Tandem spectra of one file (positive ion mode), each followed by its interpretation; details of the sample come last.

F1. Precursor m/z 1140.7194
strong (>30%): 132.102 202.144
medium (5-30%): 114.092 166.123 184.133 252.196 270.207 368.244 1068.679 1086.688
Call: Tentatively Linearmycin A, CC(=CC=CC=CC=CCCC=CC(C)C(O)C(C)C(O)C=CC=CC=CC=CC=CCC(O)C(C)C(=O)CC(O)CC(O)CC(O)C=CCC(O)CC(O)CC(O)CC(O)C=CCC(O)C=CCC(O)CC(O)CCCN)C(=O)O or a related isomer (C64H101NO16, [M+H]+). RT 287 s.
Peak formulas, by exact mass: 114.092 C6H12NO+ | 132.102 C6H14NO2+ | 166.123 C10H16NO+ | 184.133 C10H18NO2+ | 202.144 C10H20NO3+ | 252.196 C15H26NO2+ | 270.207 C15H28NO3+ | 368.244 C20H34NO5+ | 1068.679 C64H94NO12+ (loss of H8O4) | 1086.688 C64H96NO13+ (loss of 3 H2O)
Structure candidates for C64H101NO16 [M+H]+, most likely first: Linearmycin A, CC(=CC=CC=CC=CCCC=CC(C)C(O)C(C)C(O)C=CC=CC=CC=CC=CCC(O)C(C)C(=O)CC(O)CC(O)CC(O)C=CCC(O)CC(O)CC(O)CC(O)C=CCC(O)C=CCC(O)CC(O)CCCN)C(=O)O (11%) | not listed (89%)

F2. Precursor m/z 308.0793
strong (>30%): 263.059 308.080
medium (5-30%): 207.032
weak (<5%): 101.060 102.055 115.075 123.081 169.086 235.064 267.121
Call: Tentative composition C14H15ClN3O3+. RT 263 s.
Peak formulas, by exact mass: 101.060 C5H9O2+ | 102.055 C4H8NO2+ | 115.075 C6H11O2+ (loss of C8H4ClN3O) | 123.081 C8H11O+ (loss of C6H4ClN3O2) | 169.086 C9H13O3+ (loss of C5H2ClN3) | 207.032 C10H8ClN2O+ (loss of C4H7NO2) | 235.064 C12H12ClN2O+ (loss of C2H3NO2) | 263.059 C13H12ClN2O2+ (loss of CH3NO) | 308.080 precursor

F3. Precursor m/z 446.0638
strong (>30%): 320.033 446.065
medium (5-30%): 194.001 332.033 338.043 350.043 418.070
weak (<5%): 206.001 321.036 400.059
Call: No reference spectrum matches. Ranked ion formulas (unconfirmed): C21H17ClNO8+ (92% of fragment height); C19H16N3O8S+ (95% of fragment height). Precursor loses CO to 418.070. RT 254 s.

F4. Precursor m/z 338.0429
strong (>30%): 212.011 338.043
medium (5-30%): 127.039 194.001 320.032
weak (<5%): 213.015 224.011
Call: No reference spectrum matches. Ranked ion formulas (unconfirmed): C9H18NNaO7PS+ (100% of fragment height); C15H13ClNO6+ (92% of fragment height). Precursor loses H2O to 320.032. Small ions: 127.039 C6H7O3+. RT 261 s.

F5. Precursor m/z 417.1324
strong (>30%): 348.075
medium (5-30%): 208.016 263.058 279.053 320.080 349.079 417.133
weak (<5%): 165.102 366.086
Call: The ion is C20H22ClN4O4+. RT 256 s.
Peak formulas, by exact mass: 165.102 C9H13N2O+ | 208.016 C10H7ClNO2+ | 263.058 C13H12ClN2O2+ (loss of C7H10N2O2) | 279.053 C13H12ClN2O3+ (loss of C7H10N2O) | 320.080 C15H15ClN3O3+ (loss of C5H7NO) | 348.075 C16H15ClN3O4+ (loss of C4H7N) | 417.133 precursor
Structure candidates for C20H23ClN4O5 [M+H-H2O]+, most likely first: Cn1cc(C2=NC(C)(C(=O)NC(C(=O)O)C3CCCN3)CO2)c2c(O)cc(Cl)cc21 (30%) | not listed (70%)

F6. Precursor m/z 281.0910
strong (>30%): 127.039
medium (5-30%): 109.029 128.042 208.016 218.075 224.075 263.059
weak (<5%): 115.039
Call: Tentative composition C16H13N2O3+. This scan alone may not settle the call. RT 256 s.
Peak formulas, by exact mass: 109.029 C6H5O2+ (loss of C10H8N2O) | 115.039 C5H7O3+ (loss of C11H6N2) | 127.039 C6H7O3+ (loss of C10H6N2)

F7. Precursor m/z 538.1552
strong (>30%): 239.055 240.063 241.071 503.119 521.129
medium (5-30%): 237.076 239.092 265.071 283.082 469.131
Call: Ion C24H28NO13+, likely [M+NH4]+ of C24H24O13; structure open. RT 230 s.
Peak formulas, by exact mass: 237.076 C12H13O5+ | 239.055 C11H11O6+ | 239.092 C12H15O5+ | 240.063 C11H12O6+• | 241.071 C11H13O6+ | 265.071 C13H13O6+ | 283.082 C13H15O7+ | 503.119 C24H23O12+ (loss of H2O + NH3) | 521.129 C24H25O13+ (loss of NH3)

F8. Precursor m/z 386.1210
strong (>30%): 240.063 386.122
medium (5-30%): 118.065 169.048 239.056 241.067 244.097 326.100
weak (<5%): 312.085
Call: Ion C18H21NNaO7+, likely [M+Na]+ of C18H21NO7; structure open. Another ion of the same compound would help confirm this. RT 261 s.
Peak formulas, by exact mass: 118.065 C8H8N+ | 169.048 C6H10NaO4+ | 239.056 C11H11O6+ (loss of C7H10NNaO) | 240.063 C12H11NNaO3+ (loss of C6H10O4) | 244.097 C14H14NO3+ (loss of C4H7NaO4) | 312.085 C15H15NNaO5+ (loss of C3H6O2) | 326.100 C16H17NNaO5+ (loss of C2H4O2) | 386.122 precursor

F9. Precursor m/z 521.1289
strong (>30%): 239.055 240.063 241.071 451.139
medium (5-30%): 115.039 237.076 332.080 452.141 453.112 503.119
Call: Ion C24H25O13+, likely [M+H]+ of C24H24O13; structure open. RT 235 s.
Peak formulas, by exact mass: 115.039 C5H7O3+ | 237.076 C12H13O5+ | 239.055 C11H11O6+ | 240.063 C11H12O6+• | 241.071 C11H13O6+ | 503.119 C24H23O12+ (loss of H2O)

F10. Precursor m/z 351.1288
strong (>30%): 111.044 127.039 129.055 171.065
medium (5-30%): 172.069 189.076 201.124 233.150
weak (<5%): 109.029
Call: Ion C14H23O10+, likely [M+H]+ of C14H22O10; structure open. RT 231 s.
Peak formulas, by exact mass: 109.029 C6H5O2+ | 111.044 C6H7O2+ | 127.039 C6H7O3+ | 129.055 C6H9O3+ | 171.065 C8H11O4+ (loss of C6H12O6) | 189.076 C8H13O5+ (loss of C6H10O5)

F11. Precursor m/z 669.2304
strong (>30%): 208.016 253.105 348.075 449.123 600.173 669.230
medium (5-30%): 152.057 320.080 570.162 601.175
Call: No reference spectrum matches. No confident formula. RT 215 s.

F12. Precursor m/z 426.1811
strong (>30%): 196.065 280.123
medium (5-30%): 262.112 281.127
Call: Ion C18H28N5O5S+, likely [M+H]+ of C18H27N5O5S; structure open. RT 231 s.
Peak formulas, by exact mass: 196.065 C7H10N5S+ | 262.112 C12H16N5S+ (loss of C6H12O5) | 280.123 C12H18N5OS+ (loss of C6H10O4)

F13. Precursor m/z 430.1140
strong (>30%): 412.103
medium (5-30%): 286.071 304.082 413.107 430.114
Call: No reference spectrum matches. Ranked ion formulas (unconfirmed): C21H20NO9+ (85% of fragment height). Assuming C21H20NO9+: fragment formulas: 412.103 C21H18NO8+, 304.082 C15H14NO6+, 286.071 C15H12NO5+. Precursor loses H2O to 412.103. RT 232 s.

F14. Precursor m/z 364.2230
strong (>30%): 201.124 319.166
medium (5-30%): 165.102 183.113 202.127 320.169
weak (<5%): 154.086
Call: Tentative composition C19H30N3O4+. RT 236 s.
Peak formulas, by exact mass: 154.086 C8H12NO2+ | 165.102 C9H13N2O+ (loss of C10H17NO3) | 183.113 C9H15N2O2+ (loss of C10H15NO2) | 201.124 C9H17N2O3+ (loss of C10H13NO) | 319.166 C17H23N2O4+ (loss of C2H7N)

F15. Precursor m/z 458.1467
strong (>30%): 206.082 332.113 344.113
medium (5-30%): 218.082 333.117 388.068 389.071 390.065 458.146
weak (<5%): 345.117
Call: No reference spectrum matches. Ranked ion formulas (unconfirmed): C23H24NO9+ (79% of fragment height); C20H28NO9S+ (77% of fragment height). RT 263 s.

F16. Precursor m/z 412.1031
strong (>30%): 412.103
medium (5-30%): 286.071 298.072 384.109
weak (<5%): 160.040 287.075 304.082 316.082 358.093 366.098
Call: Tentative composition C21H18NO8+. RT 232 s.
Peak formulas, by exact mass: 160.040 C9H6NO2+ | 286.071 C15H12NO5+ (loss of C6H6O3) | 298.072 C16H12NO5+ (loss of C5H6O3) | 304.082 C15H14NO6+ (loss of C6H4O2) | 316.082 C16H14NO6+ (loss of C5H4O2) | 358.093 C18H16NO7+ (loss of C3H2O) | 366.098 C20H16NO6+ (loss of CH2O2) | 384.109 C20H18NO7+ (loss of CO) | 412.103 precursor

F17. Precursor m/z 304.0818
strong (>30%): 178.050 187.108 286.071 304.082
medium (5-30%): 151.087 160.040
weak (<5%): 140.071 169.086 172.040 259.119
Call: Ion C15H14NO6+, likely [M+H]+ of C15H13NO6; structure open. RT 212 s.
Peak formulas, by exact mass: 140.071 C7H10NO2+ (loss of C8H4O4) | 160.040 C9H6NO2+ (loss of C6H8O4) | 172.040 C10H6NO2+ (loss of C5H8O4) | 178.050 C9H8NO3+ (loss of C6H6O3) | 286.071 C15H12NO5+ (loss of H2O) | 304.082 precursor

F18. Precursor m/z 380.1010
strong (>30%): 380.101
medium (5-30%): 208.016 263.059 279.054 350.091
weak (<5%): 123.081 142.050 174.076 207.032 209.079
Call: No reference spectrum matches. Ranked ion formulas (unconfirmed): C14H22NO9S+ (87% of fragment height); C16H19N3O6P+ (92% of fragment height). Precursor loses CH2O to 350.091. Small ions: 142.050 C6H8NO3+, 123.081 C8H11O+. RT 281 s.

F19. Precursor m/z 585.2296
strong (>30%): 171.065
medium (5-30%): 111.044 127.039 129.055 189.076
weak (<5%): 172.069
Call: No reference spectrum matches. Ranked ion formulas (unconfirmed): C26H37N2O13+ (95% of fragment height). Small ions: 129.055 C6H9O3+, 127.039 C6H7O3+, 111.044 C6H7O2+. RT 275 s.

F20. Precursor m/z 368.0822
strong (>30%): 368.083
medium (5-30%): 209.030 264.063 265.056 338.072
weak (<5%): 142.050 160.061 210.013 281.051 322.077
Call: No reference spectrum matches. No confident formula. Precursor loses CH2O to 338.072, CH2O2 to 322.077. Small ions: 142.050 C6H8NO3+. RT 264 s.

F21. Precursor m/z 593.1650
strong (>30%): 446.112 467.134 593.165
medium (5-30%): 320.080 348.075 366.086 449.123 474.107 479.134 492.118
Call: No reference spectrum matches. Ranked ion formulas (unconfirmed): C23H33N2O14S+ (100% of fragment height). RT 246 s.

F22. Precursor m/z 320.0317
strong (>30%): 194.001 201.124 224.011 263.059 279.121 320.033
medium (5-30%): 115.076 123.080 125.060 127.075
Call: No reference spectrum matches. No confident formula. Small ions: 115.076 C6H11O2+. RT 251 s.

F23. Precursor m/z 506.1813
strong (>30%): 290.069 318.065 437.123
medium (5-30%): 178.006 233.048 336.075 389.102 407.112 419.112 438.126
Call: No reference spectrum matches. Ranked ion formulas (unconfirmed): C23H33NNaO8S+ (93% of fragment height). RT 215 s.

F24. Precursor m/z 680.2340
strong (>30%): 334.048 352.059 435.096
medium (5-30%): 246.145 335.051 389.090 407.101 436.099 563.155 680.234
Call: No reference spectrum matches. No confident formula. RT 230 s.

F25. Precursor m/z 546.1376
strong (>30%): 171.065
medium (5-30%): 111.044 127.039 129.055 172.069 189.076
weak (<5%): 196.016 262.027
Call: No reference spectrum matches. Ranked ion formulas (unconfirmed): C27H25NNaO10+ (95% of fragment height). Small ions: 129.055 C6H9O3+, 127.039 C6H7O3+, 111.044 C6H7O2+. RT 231 s.

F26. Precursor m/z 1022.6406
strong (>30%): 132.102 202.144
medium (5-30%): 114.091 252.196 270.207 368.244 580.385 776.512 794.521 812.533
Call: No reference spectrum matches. No confident formula. Small ions: 132.102 C6H14NO2+. RT 263 s.

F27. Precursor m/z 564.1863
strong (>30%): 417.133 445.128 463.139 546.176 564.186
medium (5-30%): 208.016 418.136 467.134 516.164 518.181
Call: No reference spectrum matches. Ranked ion formulas (unconfirmed): C22H34N3O12S+ (97% of fragment height). Precursor loses H2O to 546.176, CH2O2 to 518.181. RT 296 s.

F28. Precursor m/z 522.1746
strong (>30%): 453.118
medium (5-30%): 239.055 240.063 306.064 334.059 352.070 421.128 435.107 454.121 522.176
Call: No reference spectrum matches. Ranked ion formulas (unconfirmed): C20H32N3O11S+ (92% of fragment height). RT 227 s.

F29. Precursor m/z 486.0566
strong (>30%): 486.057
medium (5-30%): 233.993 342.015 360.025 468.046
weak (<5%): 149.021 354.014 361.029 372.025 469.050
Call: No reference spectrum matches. Ranked ion formulas (unconfirmed): C14H21N3O12PS+ (90% of fragment height). Precursor loses H2O to 468.046. RT 254 s.

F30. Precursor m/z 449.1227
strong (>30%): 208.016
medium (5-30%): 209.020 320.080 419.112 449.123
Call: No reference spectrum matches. Ranked ion formulas (unconfirmed): C17H25N2O10S+ (89% of fragment height). Precursor loses CH2O to 419.112. RT 240 s.

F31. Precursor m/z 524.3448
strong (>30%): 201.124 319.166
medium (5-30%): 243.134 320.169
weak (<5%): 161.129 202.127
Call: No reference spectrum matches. No confident formula. RT 221 s.

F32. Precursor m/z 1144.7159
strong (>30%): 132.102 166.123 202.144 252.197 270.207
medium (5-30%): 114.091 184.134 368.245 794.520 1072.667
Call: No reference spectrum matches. No confident formula. Small ions: 166.123 C10H16NO+, 132.102 C6H14NO2+, 114.091 C6H12NO+. RT 288 s.

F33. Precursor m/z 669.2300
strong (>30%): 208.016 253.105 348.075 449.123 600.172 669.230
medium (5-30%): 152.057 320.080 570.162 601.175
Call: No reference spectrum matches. No confident formula. RT 239 s.

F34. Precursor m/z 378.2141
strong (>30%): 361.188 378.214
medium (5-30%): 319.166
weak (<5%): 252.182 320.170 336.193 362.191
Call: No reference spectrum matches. No confident formula. Precursor loses NH3 to 361.188. RT 202 s.

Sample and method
Species: Streptomyces sp.
Acquired on: Q Exactive
Time: 14 days
Method: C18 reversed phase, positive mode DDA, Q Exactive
Medium: ISP-2 agar
Material: culture extract
Extract: methanol
Project: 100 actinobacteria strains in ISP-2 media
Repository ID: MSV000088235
